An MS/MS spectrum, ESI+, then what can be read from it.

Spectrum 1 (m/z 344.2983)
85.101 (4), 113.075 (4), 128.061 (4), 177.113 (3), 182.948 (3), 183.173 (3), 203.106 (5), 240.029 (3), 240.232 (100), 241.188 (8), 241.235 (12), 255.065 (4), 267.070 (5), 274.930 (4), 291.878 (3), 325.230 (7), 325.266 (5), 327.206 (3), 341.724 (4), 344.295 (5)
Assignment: Ion formula probably C19H39N2O3+. The selected precursor is its M+1 isotope peak. Elutes at 4.8 min.

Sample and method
Sample origin: Homo sapiens
Acquired on: maXis impact HD
Study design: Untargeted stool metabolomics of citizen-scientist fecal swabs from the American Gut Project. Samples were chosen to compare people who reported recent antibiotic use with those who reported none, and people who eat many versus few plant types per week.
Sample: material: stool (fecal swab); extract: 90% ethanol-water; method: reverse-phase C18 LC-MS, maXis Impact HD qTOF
Dataset: American Gut Phase 1 - Metabolomics
Keywords: human, stool, fecal, metabolome
